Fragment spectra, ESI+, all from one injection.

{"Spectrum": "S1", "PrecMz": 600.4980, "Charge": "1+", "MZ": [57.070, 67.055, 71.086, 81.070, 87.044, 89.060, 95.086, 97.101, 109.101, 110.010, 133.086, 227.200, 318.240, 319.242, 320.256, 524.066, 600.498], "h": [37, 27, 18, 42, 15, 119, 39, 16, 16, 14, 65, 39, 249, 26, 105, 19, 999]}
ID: Fragments with one fitting formula: 109.101 C8H13+, 97.101 C7H13+, 95.086 C7H11+, 89.060 C4H9O2+, 87.044 C4H7O2+, 81.070 C6H9+, 71.086 C5H11+, 67.055 C5H7+, 57.070 C4H9+. No formula scored well. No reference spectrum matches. tR 470 s.

{"Spectrum": "S2", "PrecMz": 772.5491, "Charge": "1+", "MZ": [57.071, 60.980, 86.097, 89.060, 125.000, 133.086, 184.073], "h": [22, 21, 70, 108, 33, 56, 999], "annotation": ["", "", "C5H12N+", "", "", "", "C5H15NO4P+"]}
ID: Likely the lipid PC 34:3;O (C42H78NO9P, [M+H]+). This scan alone may not settle the call. tR 444 s.

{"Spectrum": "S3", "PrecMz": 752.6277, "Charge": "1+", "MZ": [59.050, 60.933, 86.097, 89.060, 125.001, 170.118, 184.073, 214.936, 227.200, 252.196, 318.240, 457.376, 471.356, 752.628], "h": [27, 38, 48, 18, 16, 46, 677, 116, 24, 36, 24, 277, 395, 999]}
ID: Fragments with one fitting formula: 170.118 C9H16NO2+, 86.097 C5H12N+. No formula scored well. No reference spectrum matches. tR 461 s.

{"Spectrum": "S4", "PrecMz": 1090.7604, "Charge": "1+", "MZ": [86.097, 100.112, 114.092, 128.107, 142.086, 156.102, 171.150, 199.144, 210.148, 214.947, 224.164, 228.134, 270.181, 298.212, 323.233, 341.219, 355.234, 397.281, 425.312, 567.389, 694.489, 1090.754], "h": [245, 610, 527, 291, 937, 588, 300, 833, 251, 301, 999, 224, 270, 398, 289, 229, 226, 345, 522, 262, 313, 193], "annotation": ["C5H12N+", "C6H14N+", "C6H12NO+", "C7H14NO+", "C7H12NO2+", "C8H14NO2+", "C9H19N2O+", "C10H19N2O2+", "C8H16N7+", "", "C11H20N4O+•", "", "C13H24N3O3+", "", "", "", "", "", "", "", "", "C55H100N11O11+ precursor"]}
ID: C55H100N11O11+; most likely C55H99N11O11 as [M+H]+. No structure assigned. tR 463 s.
Candidates for C55H99N11O11 [M+H]+, with the chance of each: CCC1NC(=O)CN(C)C(=O)C(C(C)C)N(C)C(=O)C(CC(C)C)N(C)C(=O)C(CC(C)C)N(C)C(=O)C(C)NC(=O)C(C)NC(=O)C(CC(C)C)N(C)C(=O)C(C(C)C)NC(=O)C(CC(C)C)N(C)C(=O)CN(C)C1=O 0.17; none of these 0.83

{"Spectrum": "S5", "PrecMz": 242.2845, "Charge": "1+", "MZ": [142.159, 184.206, 186.222, 242.285], "h": [29, 9, 22, 999], "annotation": ["C9H20N+", "C12H26N+ loss of C4H10", "C12H28N+ loss of C4H8", "C16H36N+ precursor"]}
ID: [M]+ of C16H36N; probably Tetrabutylammonium, CCCC[N+](CCCC)(CCCC)CCCC or a near isomer. tR 473 s.
Candidates for C16H36N [M]+, with the chance of each: Tetrabutylammonium, CCCC[N+](CCCC)(CCCC)CCCC 0.48; none of these 0.52

{"Spectrum": "S6", "PrecMz": 1184.8403, "Charge": "1+", "MZ": [86.097, 89.060, 100.112, 114.092, 128.107, 142.086, 156.102, 171.149, 199.144, 210.149, 223.180, 224.164, 251.175, 270.182, 298.213, 322.212, 323.234, 397.281, 425.311, 449.314, 675.484, 1184.849], "h": [182, 183, 732, 295, 260, 402, 626, 323, 999, 271, 398, 885, 388, 211, 673, 592, 537, 308, 699, 366, 451, 346], "annotation": ["C5H12N+", "", "C6H14N+", "C6H12NO+", "C7H14NO+", "C7H12NO2+", "C8H14NO2+", "C9H19N2O+", "", "C12H20NO2+", "C13H23N2O+", "C11H20N4O+•", "C14H23N2O2+", "C13H24N3O3+", "C15H28N3O3+", "", "C18H31N2O3+", "", "", "", "", "C62H110N11O11+ precursor"]}
ID: [M+H]+ of C62H109N11O11; a weak lead is CC=CCC(C)C=C1C(=O)NC(CC)C(=O)N(C)CC(=O)N(C)C(CC(C)C)C(=O)NC(C(C)C)C(=O)N(C)C(CC(C)C)C(=O)NC(C)C(=O)NC(C)C(=O)N(C)C(CC(C)C)C(=O)N(C)C(CC(C)C)C(=O)N(C)C(C(C)C)C(=O)N1C or something close to it. tR 454 s.
Candidates, with the chance of each: CC=CCC(C)C=C1C(=O)NC(CC)C(=O)N(C)CC(=O)N(C)C(CC(C)C)C(=O)NC(C(C)C)C(=O)N(C)C(CC(C)C)C(=O)NC(C)C(=O)NC(C)C(=O)N(C)C(CC(C)C)C(=O)N(C)C(CC(C)C)C(=O)N(C)C(C(C)C)C(=O)N1C as [M+H]+ 0.21; CC=CCC(C)C1CC(C)C2C(=O)N(C)C1C(=O)NC(CC)C(=O)N(C)CC(=O)N(C)C(CC(C)C)C(=O)NC(C(C)C)C(=O)N(C)C(CC(C)C)C(=O)NC(C)C(=O)NC(C)C(=O)N(C)C(CC(C)C)C(=O)N(C)C(CC(C)C)C(=O)N2C as [M+H]+ 0.05; Isocyclosporin A, CC=CCC(C)C1OC(=O)C(C(C)C)N(C)C(=O)C(CC(C)C)N(C)C(=O)C(CC(C)C)N(C)C(=O)C(C)NC(=O)C(C)NC(=O)C(CC(C)C)N(C)C(=O)C(C(C)C)NC(=O)C(CC(C)C)N(C)C(=O)CN(C)C(=O)C(CC)NC(=O)C1NC as [M+H-H2O]+ 0.03; none of these 0.71

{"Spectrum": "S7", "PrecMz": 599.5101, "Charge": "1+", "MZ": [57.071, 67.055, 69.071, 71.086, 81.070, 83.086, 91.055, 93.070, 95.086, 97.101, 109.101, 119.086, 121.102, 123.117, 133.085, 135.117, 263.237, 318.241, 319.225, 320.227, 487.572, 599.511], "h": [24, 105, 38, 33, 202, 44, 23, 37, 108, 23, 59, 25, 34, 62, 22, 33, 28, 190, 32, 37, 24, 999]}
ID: Fragments with one fitting formula: 135.117 C10H15+, 123.117 C9H15+, 121.102 C9H13+, 119.086 C9H11+, 109.101 C8H13+, 97.101 C7H13+, 95.086 C7H11+, 93.070 C7H9+, 91.055 C7H7+, 83.086 C6H11+, 81.070 C6H9+, 71.086 C5H11+, 69.071 C5H9+, 67.055 C5H7+, 57.071 C4H9+. No formula scored well. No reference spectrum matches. tR 446 s.

{"Spectrum": "S8", "PrecMz": 441.2982, "Charge": "1+", "MZ": [55.067, 60.984, 119.086, 315.157, 441.297], "h": [20, 43, 42, 60, 999], "annotation": ["", "", "C9H11+", "C17H24NaO4+", "C26H42NaO4+ precursor"]}
ID: [M+Na]+ of C26H42O4; a weak lead is Diisononyl phthalate, CC(C)CCCCCCOC(=O)c1ccccc1C(=O)OCCCCCCC(C)C or something close to it. tR 470 s.
Candidates for C26H42O4 [M+Na]+, with the chance of each: Diisononyl phthalate, CC(C)CCCCCCOC(=O)c1ccccc1C(=O)OCCCCCCC(C)C 0.26; dinonyl benzene-1,4-dicarboxylate, CCCCCCCCCOC(=O)c1ccc(C(=O)OCCCCCCCCC)cc1 0.12; Dinonyl phthalate, CCCCCCCCCOC(=O)c1ccccc1C(=O)OCCCCCCCCC 0.06; Bis(3,5,5-trimethylhexyl) phthalate, CC(CCOC(=O)c1ccccc1C(=O)OCCC(C)CC(C)(C)C)CC(C)(C)C 0.05; bis(3,5,5-trimethylhexyl) benzene-1,4-dicarboxylate, CC(CCOC(=O)c1ccc(C(=O)OCCC(C)CC(C)(C)C)cc1)CC(C)(C)C 0.05; none of these 0.46

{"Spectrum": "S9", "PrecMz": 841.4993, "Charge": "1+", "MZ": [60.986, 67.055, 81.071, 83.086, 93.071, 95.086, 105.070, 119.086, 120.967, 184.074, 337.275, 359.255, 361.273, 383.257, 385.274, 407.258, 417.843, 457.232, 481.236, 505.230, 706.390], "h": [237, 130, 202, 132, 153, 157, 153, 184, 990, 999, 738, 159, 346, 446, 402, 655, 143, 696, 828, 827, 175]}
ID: Fragments with one fitting formula: 119.086 C9H11+, 105.070 C8H9+, 95.086 C7H11+, 83.086 C6H11+, 81.071 C6H9+, 67.055 C5H7+. No formula scored well. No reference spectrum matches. tR 466 s.

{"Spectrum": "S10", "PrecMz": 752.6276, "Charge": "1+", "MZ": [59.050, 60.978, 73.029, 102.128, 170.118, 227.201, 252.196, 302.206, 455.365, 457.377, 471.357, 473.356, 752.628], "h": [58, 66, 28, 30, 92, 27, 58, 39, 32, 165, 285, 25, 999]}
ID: Fragments with one fitting formula: 102.128 C6H16N+, 73.029 C3H5O2+, 59.050 C3H7O+. No formula scored well. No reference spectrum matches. tR 447 s.

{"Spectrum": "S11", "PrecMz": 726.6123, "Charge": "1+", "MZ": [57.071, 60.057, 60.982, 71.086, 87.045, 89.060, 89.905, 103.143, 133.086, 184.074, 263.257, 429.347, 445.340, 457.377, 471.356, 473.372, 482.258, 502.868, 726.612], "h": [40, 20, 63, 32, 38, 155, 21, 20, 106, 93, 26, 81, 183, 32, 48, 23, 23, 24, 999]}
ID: Fragments with one fitting formula: 133.086 C6H13O3+, 89.060 C4H9O2+, 87.045 C4H7O2+, 71.086 C5H11+, 57.071 C4H9+. No formula scored well. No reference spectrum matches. tR 444 s.

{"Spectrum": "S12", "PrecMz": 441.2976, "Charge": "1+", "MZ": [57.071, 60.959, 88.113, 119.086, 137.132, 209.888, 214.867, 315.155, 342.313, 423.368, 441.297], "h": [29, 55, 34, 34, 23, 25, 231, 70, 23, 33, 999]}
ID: Ion formula probably C26H42NaO4+. This scan alone may not settle the call. tR 458 s.

{"Spectrum": "S13", "PrecMz": 802.5383, "Charge": "1+", "MZ": [86.097, 125.000, 184.073], "h": [72, 33, 999], "annotation": ["C5H12N+", "", "C5H15NO4P+"]}
ID: C46H77NO8P+; most likely C46H76NO8P as [M+H]+. No structure assigned. tR 471 s.

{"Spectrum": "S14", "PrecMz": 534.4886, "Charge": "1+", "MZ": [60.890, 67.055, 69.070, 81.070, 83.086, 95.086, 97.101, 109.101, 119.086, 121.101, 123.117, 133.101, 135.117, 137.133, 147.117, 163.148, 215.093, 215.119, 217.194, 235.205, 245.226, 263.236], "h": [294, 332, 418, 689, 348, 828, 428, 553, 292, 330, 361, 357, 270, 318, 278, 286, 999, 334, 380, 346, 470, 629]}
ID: Fragments with one fitting formula: 147.117 C11H15+, 137.133 C10H17+, 135.117 C10H15+, 133.101 C10H13+, 121.101 C9H13+, 119.086 C9H11+, 109.101 C8H13+, 97.101 C7H13+, 95.086 C7H11+, 83.086 C6H11+, 81.070 C6H9+, 69.070 C5H9+, 67.055 C5H7+. No formula scored well. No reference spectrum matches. tR 469 s.

{"Spectrum": "S15", "PrecMz": 338.3421, "Charge": "1+", "MZ": [57.071, 67.055, 69.071, 71.086, 81.071, 83.086, 85.102, 95.086, 97.066, 97.102, 100.076, 109.101, 111.117, 114.092, 121.102, 123.117, 128.107, 135.117, 149.133, 303.305, 321.316, 338.342], "h": [285, 119, 375, 229, 261, 433, 141, 335, 143, 440, 125, 177, 241, 185, 173, 129, 128, 199, 147, 261, 284, 999], "annotation": ["C4H9+", "C5H7+", "C5H9+", "C5H11+", "C6H9+", "C6H11+", "C6H13+", "C7H11+", "C6H9O+", "C7H13+", "C5H10NO+", "C8H13+", "C8H15+", "C6H12NO+", "C9H13+", "C9H15+", "C7H14NO+", "C10H15+", "C11H17+", "C22H39+ loss of H2O + NH3", "C22H41O+ loss of NH3", "C22H44NO+ precursor"]}
ID: C22H44NO+; most likely C22H43NO as [M+H]+. No structure assigned. tR 473 s.

{"Spectrum": "S16", "PrecMz": 268.2635, "Charge": "1+", "MZ": [57.070, 58.066, 69.070, 71.086, 81.070, 83.086, 85.102, 95.086, 97.102, 109.102, 136.061, 211.206, 212.120, 268.264], "h": [12, 11, 6, 11, 7, 8, 6, 12, 8, 7, 6, 16, 29, 999], "annotation": ["C4H9+", "C3H8N+", "C5H9+", "C5H11+", "C6H9+", "C6H11+", "C6H13+", "C7H11+", "C7H13+", "C8H13+", "", "C14H27O+ loss of C3H7N", "", "C17H34NO+ precursor"]}
ID: The ion is C17H34NO+. tR 472 s.

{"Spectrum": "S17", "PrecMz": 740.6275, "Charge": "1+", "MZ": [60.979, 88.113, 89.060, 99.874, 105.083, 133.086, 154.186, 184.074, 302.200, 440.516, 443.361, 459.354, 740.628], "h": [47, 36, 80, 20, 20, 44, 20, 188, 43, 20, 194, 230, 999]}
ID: Fragments with one fitting formula: 89.060 C4H9O2+, 88.113 C5H14N+. No formula scored well. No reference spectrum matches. tR 467 s.

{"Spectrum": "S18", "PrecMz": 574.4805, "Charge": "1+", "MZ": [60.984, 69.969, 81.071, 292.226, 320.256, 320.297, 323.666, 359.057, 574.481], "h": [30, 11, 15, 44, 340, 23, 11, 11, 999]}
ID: Tentative formulas, best first: C34H65NNaO4+, score 0.17. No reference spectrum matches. tR 463 s.

{"Spectrum": "S19", "PrecMz": 822.5641, "Charge": "1+", "MZ": [78.943, 86.097, 125.000, 133.086, 184.073, 216.125, 304.001, 323.195, 453.017], "h": [20, 110, 37, 26, 999, 124, 22, 25, 25], "annotation": ["", "C5H12N+", "", "", "C5H15NO4P+", "C10H18NO4+", "", "", ""]}
ID: C46H81NO9P+; most likely C46H80NO9P as [M+H]+. No structure assigned. tR 444 s.

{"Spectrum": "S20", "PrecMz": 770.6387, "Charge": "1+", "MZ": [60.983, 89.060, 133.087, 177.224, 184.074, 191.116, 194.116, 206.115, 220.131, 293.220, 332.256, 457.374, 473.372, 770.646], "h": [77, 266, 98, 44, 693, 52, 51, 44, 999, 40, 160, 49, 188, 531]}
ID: Fragments with one fitting formula: 133.087 C6H13O3+, 89.060 C4H9O2+. No formula scored well. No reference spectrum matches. tR 471 s.

{"Spectrum": "S21", "PrecMz": 904.6945, "Charge": "1+", "MZ": [69.071, 71.086, 81.070, 85.101, 87.044, 89.060, 93.070, 95.086, 109.101, 129.122, 129.928, 133.085, 214.872, 267.870, 349.319, 482.427, 668.938], "h": [133, 234, 141, 238, 183, 838, 107, 121, 134, 97, 103, 501, 999, 119, 134, 112, 127], "annotation": ["C5H9+", "C5H11+", "C6H9+", "C6H13+", "C4H7O2+", "C4H9O2+", "C7H9+", "C7H11+", "C8H13+", "", "", "C6H13O3+", "", "", "", "", ""]}
ID: C46H98NO15+; most likely C46H94O15 as [M+NH4]+. No structure assigned. This scan alone may not settle the call. tR 446 s.
Candidates for C46H94O15 [M+NH4]+, with the chance of each: CCCCCCCCCCCCCCCCCCOCCOCCOCCOCCOCCOCCOCCOCCOCCOCCOCCOCCOCCOCCO 0.40; none of these 0.60

{"Spectrum": "S22", "PrecMz": 242.2842, "Charge": "1+", "MZ": [142.159, 184.205, 186.222, 242.284], "h": [28, 8, 20, 999], "annotation": ["C9H20N+", "", "C12H28N+ loss of C4H8", "C16H36N+ precursor"]}
ID: [M]+ of C16H36N; probably Tetrabutylammonium, CCCC[N+](CCCC)(CCCC)CCCC or a near isomer. tR 461 s.
Candidates for C16H36N [M]+, with the chance of each: Tetrabutylammonium, CCCC[N+](CCCC)(CCCC)CCCC 0.48; none of these 0.52

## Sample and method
Sample origin: Mus musculus
MS platform: Thermo Q Exactive HF-X Orbitrap
Study design: Mice carrying the p53 K316P mutation, which shifts p53 toward the cytoplasm, show higher liver lipid levels. Liver lipidomics compared four wild type and four K316P mutant mice to probe the mechanism.
Preparation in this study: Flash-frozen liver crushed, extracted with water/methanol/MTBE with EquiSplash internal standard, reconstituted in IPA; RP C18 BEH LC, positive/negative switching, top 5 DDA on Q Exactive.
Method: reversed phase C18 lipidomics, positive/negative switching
Genotype: p53 K316P mutant
Extract: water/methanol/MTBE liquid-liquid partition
Strain: C57BL/6J
Material: liver
Study: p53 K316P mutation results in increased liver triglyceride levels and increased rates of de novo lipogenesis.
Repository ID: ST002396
